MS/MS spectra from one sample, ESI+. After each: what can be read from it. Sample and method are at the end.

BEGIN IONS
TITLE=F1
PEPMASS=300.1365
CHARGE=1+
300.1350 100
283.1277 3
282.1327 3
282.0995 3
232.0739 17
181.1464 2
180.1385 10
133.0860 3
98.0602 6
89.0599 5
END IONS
Losses from the precursor: C5H8 to 232.0739. Low-mass fragments fit 133.0860 C6H13O3+, 98.0602 C5H8NO+, 89.0599 C4H9O2+. Formula candidates: C14H23NO4P+, score 0.19. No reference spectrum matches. tR 2.5 min.

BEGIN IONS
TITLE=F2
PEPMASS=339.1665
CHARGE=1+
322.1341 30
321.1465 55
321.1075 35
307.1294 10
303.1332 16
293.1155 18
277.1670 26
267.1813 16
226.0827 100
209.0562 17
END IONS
Formula: undetermined. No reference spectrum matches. tR 2.5 min.

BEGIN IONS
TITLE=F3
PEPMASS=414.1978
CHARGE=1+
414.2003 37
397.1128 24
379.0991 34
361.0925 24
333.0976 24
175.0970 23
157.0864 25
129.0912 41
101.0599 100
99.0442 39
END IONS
Best ion formula, uncertain: C16H32NO11+. (p = 0.88). tR 2.5 min.
Annotated peaks: 414.2003 precursor; 175.0970 C8H15O4+; 157.0864 C8H13O3+; 129.0912 C7H13O2+; 101.0599 C5H9O2+; 99.0442 C5H7O2+

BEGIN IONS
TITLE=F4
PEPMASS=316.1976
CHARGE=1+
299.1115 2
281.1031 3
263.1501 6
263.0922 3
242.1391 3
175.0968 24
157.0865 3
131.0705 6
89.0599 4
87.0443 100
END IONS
Best ion formula, uncertain: C12H30NO8+. (p = 0.66). tR 2.6 min.
Annotated peaks: 263.1501 C12H23O6+ (2 H2O + NH3 lost); 131.0705 C6H11O3+; 87.0443 C4H7O2+

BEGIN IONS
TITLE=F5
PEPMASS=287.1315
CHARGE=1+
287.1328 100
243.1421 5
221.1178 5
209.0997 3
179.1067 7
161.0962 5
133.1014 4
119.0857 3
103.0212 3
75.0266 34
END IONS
Best ion formula, uncertain: C14H23O4S+. (p = 0.52). tR 2.5 min.
Annotated peaks: 287.1328 precursor; 243.1421 C13H23O2S+ (CO2 lost); 221.1178 C13H17O3+ (CH6OS lost); 209.0997 C12H17OS+ (C2H6O3 lost); 179.1067 C11H15O2+; 161.0962 C11H13O+; 133.1014 C10H13+; 119.0857 C9H11+; 103.0212 C4H7OS+; 75.0266 C3H7S+

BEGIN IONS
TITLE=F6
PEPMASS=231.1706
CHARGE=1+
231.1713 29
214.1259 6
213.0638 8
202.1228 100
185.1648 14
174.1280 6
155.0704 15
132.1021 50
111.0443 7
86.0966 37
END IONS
C11H23N2O3+; most likely C11H22N2O3 as [M+H]+. No structure assigned. tR 2.6 min.

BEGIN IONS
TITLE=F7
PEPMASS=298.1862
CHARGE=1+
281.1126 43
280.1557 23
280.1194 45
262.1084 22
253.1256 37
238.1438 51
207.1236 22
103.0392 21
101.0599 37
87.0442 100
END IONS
C12H28NO7+; most likely C12H24O7 as [M+NH4]+. No structure assigned. tR 2.5 min.

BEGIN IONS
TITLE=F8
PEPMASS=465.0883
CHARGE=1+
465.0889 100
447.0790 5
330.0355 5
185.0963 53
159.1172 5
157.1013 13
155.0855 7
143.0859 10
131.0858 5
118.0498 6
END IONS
Losses from the precursor: H2O to 447.0790. Low-mass fragments fit 159.1172 C12H15+, 157.1013 C12H13+, 155.0855 C12H11+, 143.0859 C11H11+, 131.0858 C10H11+, 118.0498 C4H8NO3+. Formula: undetermined. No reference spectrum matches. tR 2.5 min.

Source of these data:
Source given for the study: Ocean Environmental Samples
MS platform: Q Exactive
Sample: method: Q Exactive LC-MS
Dataset: 220420 PlumesBlooms EnvMetabOrbi
Tags: Ocean
